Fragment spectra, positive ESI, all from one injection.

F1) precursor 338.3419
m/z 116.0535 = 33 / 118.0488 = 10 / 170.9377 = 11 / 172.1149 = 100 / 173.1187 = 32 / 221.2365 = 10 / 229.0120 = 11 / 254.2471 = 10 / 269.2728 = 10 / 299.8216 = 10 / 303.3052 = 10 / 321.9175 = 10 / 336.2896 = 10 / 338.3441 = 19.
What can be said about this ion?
Precursor loses H2O + NH3 to 303.3052. Small ions: 118.0488 C4H8NO3+. RT = 11.4 min

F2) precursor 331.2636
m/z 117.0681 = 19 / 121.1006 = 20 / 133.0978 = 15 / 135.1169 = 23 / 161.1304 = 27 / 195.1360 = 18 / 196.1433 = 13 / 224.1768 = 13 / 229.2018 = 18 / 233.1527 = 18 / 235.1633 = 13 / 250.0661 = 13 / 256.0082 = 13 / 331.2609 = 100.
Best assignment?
Ion formula C22H35O2+; adduct and structure open. RT = 10.2 min

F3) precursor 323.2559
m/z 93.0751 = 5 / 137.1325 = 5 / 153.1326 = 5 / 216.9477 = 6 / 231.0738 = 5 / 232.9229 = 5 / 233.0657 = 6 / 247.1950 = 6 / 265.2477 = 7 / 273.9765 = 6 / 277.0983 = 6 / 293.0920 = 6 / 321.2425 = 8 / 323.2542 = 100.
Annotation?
Ion formula probably C20H35O3+. This scan alone may not settle the call. RT = 10.3 min

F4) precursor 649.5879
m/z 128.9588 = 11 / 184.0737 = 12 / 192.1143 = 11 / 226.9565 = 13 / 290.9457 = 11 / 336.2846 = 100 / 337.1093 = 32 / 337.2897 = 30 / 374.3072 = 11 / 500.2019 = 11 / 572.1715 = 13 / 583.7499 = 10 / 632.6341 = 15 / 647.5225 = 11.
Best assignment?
Ion formula C38H78N2NaO4+; adduct and structure open. Another ion of the same compound would help confirm this. RT = 11.3 min

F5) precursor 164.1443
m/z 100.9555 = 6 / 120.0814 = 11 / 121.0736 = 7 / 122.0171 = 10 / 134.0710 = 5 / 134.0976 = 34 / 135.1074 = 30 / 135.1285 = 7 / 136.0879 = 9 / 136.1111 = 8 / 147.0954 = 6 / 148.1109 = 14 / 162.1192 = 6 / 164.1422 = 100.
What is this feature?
C11H18N+; most likely C11H17N as [M+H]+. No structure assigned. RT = 11.5 min

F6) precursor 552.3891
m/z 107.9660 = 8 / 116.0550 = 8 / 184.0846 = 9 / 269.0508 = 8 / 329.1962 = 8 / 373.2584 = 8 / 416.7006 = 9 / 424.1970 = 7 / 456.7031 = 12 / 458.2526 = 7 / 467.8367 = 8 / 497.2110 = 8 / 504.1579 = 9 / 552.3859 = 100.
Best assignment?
Ion formula probably C29H55NNaO7+. Another ion of the same compound would help confirm this. RT = 11.4 min

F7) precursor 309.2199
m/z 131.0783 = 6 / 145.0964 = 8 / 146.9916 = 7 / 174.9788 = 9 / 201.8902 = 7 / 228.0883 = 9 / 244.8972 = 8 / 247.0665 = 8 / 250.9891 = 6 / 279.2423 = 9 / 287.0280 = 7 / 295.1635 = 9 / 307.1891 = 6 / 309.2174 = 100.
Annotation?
Ion formula probably C20H30NaO+. Another ion of the same compound would help confirm this. RT = 11.7 min

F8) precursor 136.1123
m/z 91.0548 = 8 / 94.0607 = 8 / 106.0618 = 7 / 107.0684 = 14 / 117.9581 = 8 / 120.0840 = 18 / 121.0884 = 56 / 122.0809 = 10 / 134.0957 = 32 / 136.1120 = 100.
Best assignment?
Precursor loses C2H7N to 91.0548. Ion formula C9H14N+; adduct and structure open. This scan alone may not settle the call. RT = 11.1 min

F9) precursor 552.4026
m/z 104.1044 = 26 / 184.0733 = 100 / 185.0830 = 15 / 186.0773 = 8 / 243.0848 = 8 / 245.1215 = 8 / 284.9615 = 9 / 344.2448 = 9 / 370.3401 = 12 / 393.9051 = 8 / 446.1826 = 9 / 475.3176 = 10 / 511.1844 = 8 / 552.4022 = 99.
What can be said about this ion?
C28H59NO7P+; most likely C28H58NO7P as [M+H]+. No structure assigned. Class: Glycerophospholipids. RT = 10.4 min

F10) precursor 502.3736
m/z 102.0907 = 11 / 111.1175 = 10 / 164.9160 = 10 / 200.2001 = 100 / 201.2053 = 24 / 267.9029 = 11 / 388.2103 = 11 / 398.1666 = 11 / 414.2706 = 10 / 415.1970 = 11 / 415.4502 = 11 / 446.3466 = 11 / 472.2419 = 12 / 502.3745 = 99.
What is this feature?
Small ions: 111.1175 C8H15+. Candidate ion formulas, none certain: C27H52NO7+ 0.17. RT = 10.4 min

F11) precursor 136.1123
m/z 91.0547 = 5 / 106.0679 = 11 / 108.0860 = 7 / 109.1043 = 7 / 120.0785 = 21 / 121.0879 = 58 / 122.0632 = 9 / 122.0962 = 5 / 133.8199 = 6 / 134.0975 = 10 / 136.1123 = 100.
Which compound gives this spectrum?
Ion formula C9H14N+; adduct and structure open. This scan alone may not settle the call. RT = 11.7 min

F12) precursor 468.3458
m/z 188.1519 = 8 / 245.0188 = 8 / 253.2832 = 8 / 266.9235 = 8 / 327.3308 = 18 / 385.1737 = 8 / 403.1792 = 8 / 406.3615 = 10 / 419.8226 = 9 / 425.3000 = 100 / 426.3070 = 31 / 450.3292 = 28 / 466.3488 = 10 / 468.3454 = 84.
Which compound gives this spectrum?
Precursor loses H2O to 450.3292. Probably LPE O-18:0, C23H50NO6P, as [M+H]+. This scan alone may not settle the call. RT = 10.3 min

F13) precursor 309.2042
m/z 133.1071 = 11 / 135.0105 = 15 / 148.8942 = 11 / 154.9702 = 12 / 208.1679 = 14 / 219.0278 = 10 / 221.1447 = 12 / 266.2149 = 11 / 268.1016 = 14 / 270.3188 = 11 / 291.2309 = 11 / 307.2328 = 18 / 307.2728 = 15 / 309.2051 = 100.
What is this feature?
Ion formula probably C16H30NaO4+. This scan alone may not settle the call. Some main peaks are unassigned, so the spectrum may be mixed. RT = 10.6 min

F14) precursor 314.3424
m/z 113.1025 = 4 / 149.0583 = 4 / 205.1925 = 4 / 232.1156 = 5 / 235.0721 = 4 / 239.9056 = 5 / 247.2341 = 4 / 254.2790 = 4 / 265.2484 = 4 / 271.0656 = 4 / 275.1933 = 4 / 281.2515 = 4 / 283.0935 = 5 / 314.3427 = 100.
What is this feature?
Ion formula probably C20H44NO+. This scan alone may not settle the call. RT = 10.2 min

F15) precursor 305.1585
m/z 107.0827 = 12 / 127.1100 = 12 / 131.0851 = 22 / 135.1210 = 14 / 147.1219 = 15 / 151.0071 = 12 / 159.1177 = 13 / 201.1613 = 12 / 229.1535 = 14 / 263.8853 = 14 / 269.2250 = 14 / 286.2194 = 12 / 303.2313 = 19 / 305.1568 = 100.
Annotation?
Ion formula probably C12H26NaO7+. The call may need more than this one scan. Some main peaks are unassigned, so the spectrum may be mixed. RT = 10.9 min

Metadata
Species: Streptococcus sobrinus
MS platform: maXis
Material: biofilm extract
Title: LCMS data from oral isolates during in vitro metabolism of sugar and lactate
